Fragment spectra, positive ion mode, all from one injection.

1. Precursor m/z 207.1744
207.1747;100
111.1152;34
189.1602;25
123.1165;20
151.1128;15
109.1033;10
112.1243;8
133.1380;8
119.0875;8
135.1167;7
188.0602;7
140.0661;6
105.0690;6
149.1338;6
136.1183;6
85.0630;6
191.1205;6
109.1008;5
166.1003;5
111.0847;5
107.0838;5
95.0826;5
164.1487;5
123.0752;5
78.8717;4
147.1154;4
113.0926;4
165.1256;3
Ion formula C14H23O+; adduct and structure open. Eluted at 6.5 min.

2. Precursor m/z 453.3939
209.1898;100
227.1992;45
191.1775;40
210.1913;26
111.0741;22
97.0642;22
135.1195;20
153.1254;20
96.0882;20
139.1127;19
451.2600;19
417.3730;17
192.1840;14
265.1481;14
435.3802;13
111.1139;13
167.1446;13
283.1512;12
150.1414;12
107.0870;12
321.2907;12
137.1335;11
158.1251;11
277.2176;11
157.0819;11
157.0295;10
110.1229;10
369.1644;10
Tentative composition C28H53O4+. Likely class: Fatty Acyls. Eluted at 6.8 min.
Annotated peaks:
  m/z 97.0642 C6H9O+
  m/z 137.1335 C10H17+
  m/z 139.1127 C9H15O+
  m/z 191.1775 C14H23+
  m/z 209.1898 C14H25O+
  m/z 227.1992 C14H27O2+
  m/z 417.3730 C28H49O2+ (2 H2O lost)
  m/z 435.3802 C28H51O3+ (H2O lost)

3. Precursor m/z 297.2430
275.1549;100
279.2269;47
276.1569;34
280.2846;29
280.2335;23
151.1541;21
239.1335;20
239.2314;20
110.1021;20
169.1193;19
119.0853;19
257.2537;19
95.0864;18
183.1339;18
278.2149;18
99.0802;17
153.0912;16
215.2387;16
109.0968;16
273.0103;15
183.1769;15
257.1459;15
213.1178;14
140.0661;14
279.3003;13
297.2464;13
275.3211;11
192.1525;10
Tentative composition C18H33O3+. Much of the strong signal is not assigned to this ion. Eluted at 6.6 min.

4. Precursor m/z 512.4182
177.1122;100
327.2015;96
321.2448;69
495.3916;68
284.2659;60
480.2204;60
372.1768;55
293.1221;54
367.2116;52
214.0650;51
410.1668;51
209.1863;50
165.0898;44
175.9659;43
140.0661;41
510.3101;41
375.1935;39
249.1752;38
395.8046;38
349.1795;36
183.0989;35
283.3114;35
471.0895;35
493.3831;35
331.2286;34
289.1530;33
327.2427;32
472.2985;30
Tentative composition C26H58NO8+. This scan alone may not settle the call. Much of the strong signal is not assigned to this ion. Eluted at 6.8 min.

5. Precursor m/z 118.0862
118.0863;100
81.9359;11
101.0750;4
Tentative composition C5H12NO2+. This scan alone may not settle the call. Eluted at 6.8 min.

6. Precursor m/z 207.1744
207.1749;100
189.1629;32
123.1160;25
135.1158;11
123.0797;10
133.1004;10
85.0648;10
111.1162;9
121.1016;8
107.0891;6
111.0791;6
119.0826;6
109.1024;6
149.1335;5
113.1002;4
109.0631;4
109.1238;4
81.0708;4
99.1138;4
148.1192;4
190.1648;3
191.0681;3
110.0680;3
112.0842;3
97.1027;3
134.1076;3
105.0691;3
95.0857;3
Likely formula C14H22O ([M+H]+, ion C14H23O+). Eluted at 6.5 min.
Annotated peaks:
  m/z 81.0708 C6H9+
  m/z 85.0648 C5H9O+
  m/z 95.0857 C7H11+
  m/z 105.0691 C8H9+
  m/z 109.1024 C8H13+ (C6H10O lost)
  m/z 111.0791 C7H11O+ (C7H12 lost)
  m/z 111.1162 C8H15+ (C6H8O lost)
  m/z 121.1016 C9H13+ (C5H10O lost)
  m/z 123.0797 C8H11O+ (C6H12 lost)
  m/z 123.1160 C9H15+ (C5H8O lost)
  m/z 133.1004 C10H13+ (C4H10O lost)
  m/z 135.1158 C10H15+ (C4H8O lost)
  m/z 149.1335 C11H17+ (C3H6O lost)
  m/z 189.1629 C14H21+ (H2O lost)
  m/z 207.1749 precursor
Chance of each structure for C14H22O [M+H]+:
  CC(=O)C(C)=CC1C(C)=CCCC1(C)C (0.21)
  other (0.79)

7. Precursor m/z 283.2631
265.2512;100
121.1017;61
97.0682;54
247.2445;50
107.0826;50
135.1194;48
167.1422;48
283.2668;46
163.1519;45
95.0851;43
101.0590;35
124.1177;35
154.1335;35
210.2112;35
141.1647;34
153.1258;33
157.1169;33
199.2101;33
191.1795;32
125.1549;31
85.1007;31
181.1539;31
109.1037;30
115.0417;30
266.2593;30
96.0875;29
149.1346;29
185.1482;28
Ion formula C18H35O2+; adduct and structure open. Eluted at 6.7 min.

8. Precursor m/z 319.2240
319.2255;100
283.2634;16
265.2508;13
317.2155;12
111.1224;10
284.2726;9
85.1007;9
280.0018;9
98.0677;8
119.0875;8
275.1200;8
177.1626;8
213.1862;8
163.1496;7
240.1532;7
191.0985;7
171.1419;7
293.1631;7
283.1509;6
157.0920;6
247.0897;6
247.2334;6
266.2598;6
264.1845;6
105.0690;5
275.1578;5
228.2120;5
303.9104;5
Ion formula C18H32NaO3+; adduct and structure open. Another ion of the same compound would help confirm this. Eluted at 6.6 min.

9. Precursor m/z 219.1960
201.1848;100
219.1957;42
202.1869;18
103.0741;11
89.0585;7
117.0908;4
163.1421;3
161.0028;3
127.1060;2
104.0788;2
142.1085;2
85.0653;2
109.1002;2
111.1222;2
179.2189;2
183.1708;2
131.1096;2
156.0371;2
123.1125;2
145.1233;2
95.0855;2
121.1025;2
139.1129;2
Tentative composition C12H27O3+. This scan alone may not settle the call. Eluted at 6.5 min.
Annotated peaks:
  m/z 103.0741 C5H11O2+
  m/z 117.0908 C6H13O2+
  m/z 201.1848 C12H25O2+ (H2O lost)
  m/z 219.1957 precursor
Chance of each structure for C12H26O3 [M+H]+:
  8,8-Dimethoxy-2,6-dimethyl-2-octanol, COC(CC(C)CCCC(C)(C)O)OC (0.15)
  other (0.85)

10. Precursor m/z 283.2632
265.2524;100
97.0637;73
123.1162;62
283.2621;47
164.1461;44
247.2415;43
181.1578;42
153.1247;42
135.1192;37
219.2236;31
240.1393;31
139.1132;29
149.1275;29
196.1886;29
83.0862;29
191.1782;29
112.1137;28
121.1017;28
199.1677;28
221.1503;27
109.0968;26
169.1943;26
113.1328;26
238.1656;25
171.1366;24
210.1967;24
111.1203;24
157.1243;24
Ion formula C18H35O2+; adduct and structure open. Much of the strong signal is not assigned to this ion. Eluted at 6.7 min.

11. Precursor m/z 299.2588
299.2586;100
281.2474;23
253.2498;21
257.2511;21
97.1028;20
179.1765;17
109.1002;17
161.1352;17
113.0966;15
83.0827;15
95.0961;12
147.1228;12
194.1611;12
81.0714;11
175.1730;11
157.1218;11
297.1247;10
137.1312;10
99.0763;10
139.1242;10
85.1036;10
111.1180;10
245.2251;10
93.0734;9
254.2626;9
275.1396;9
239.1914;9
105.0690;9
Ion formula C18H35O3+; adduct and structure open. Eluted at 6.8 min.

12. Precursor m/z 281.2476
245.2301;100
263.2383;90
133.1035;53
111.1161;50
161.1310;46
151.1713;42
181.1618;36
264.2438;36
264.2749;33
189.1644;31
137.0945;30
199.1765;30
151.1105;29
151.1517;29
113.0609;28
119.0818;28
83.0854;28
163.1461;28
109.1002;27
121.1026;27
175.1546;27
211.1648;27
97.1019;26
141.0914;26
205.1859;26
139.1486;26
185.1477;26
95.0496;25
Ion formula C18H33O2+; adduct and structure open. Much of the strong signal is not assigned to this ion. Eluted at 6.4 min.

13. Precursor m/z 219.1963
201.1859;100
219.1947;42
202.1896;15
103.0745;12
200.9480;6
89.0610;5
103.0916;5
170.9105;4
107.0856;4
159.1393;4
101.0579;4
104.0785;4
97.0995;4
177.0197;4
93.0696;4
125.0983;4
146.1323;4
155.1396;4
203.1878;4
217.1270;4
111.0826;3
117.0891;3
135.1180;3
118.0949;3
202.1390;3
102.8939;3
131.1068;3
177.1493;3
Tentative composition C12H27O3+. This scan alone may not settle the call. Eluted at 6.5 min.
Annotated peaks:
  m/z 103.0745 C5H11O2+
  m/z 107.0856 C8H11+
  m/z 159.1393 C9H19O2+ (C3H8O lost)
  m/z 201.1859 C12H25O2+ (H2O lost)
  m/z 219.1947 precursor
Chance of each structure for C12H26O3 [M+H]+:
  8,8-Dimethoxy-2,6-dimethyl-2-octanol, COC(CC(C)CCCC(C)(C)O)OC (0.15)
  other (0.85)

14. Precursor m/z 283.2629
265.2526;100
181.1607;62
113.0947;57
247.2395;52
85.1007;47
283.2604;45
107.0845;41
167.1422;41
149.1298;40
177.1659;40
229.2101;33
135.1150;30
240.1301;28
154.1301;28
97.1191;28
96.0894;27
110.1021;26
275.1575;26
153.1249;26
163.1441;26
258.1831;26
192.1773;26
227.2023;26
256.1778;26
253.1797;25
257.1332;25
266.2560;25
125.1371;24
Ion formula C18H35O2+; adduct and structure open. Much of the strong signal is not assigned to this ion. Eluted at 6.6 min.

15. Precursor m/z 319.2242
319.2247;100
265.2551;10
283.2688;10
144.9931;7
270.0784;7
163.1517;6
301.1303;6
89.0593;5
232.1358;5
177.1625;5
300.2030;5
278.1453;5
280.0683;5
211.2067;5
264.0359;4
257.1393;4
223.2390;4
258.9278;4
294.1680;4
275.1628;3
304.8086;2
Ion formula C18H32NaO3+; adduct and structure open. Another ion of the same compound would help confirm this. Eluted at 6.7 min.

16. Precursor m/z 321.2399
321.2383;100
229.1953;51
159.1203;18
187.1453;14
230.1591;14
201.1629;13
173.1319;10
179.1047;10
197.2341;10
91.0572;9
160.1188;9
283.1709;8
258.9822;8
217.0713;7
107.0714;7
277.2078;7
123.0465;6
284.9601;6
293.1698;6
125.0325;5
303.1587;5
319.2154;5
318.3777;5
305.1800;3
Ion formula C18H34NaO3+; adduct and structure open. Another ion of the same compound would help confirm this. Eluted at 6.8 min.

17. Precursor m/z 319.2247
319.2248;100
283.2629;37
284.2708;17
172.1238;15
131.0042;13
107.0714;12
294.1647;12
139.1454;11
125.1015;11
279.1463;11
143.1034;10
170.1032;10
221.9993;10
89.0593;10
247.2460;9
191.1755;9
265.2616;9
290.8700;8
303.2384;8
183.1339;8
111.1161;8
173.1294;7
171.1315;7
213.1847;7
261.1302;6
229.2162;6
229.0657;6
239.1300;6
Ion formula C18H32NaO3+; adduct and structure open. Another ion of the same compound would help confirm this. Much of the strong signal is not assigned to this ion. Eluted at 6.7 min.

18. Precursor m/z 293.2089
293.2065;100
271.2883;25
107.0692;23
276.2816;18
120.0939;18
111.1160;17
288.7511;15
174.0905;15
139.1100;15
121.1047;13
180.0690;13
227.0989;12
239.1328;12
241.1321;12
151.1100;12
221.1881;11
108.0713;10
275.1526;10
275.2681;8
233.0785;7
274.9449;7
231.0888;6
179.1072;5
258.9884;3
Ion formula C16H30NaO3+; adduct and structure open. Another ion of the same compound would help confirm this. Eluted at 6.7 min.

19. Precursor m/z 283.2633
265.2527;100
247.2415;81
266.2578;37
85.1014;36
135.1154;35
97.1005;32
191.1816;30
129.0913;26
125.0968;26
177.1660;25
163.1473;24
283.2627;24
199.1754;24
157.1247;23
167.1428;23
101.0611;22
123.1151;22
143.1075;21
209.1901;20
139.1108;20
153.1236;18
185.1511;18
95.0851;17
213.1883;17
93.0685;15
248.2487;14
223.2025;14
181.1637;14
Probably FA 18:1, C18H34O2, as [M+H]+. Eluted at 6.8 min.
Annotated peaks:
  m/z 85.1014 C6H13+
  m/z 93.0685 C7H9+
  m/z 95.0851 C7H11+
  m/z 97.1005 C7H13+
  m/z 125.0968 C8H13O+
  m/z 129.0913 C7H13O2+
  m/z 135.1154 C10H15+
  m/z 139.1108 C9H15O+
  m/z 143.1075 C8H15O2+
  m/z 167.1428 C11H19O+
  m/z 209.1901 C14H25O+ (C4H10O lost)
  m/z 247.2415 C18H31+ (2 H2O lost)
  m/z 265.2527 C18H33O+ (H2O lost)
  m/z 283.2627 precursor

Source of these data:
Organism listed for the study: Homo sapiens
MS platform: maXis
Preparation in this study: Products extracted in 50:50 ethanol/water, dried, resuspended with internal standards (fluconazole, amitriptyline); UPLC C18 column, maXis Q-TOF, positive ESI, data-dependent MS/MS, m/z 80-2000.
This injection: method: UPLC-Q-TOF maXis positive mode; material: personal beauty product
Dataset: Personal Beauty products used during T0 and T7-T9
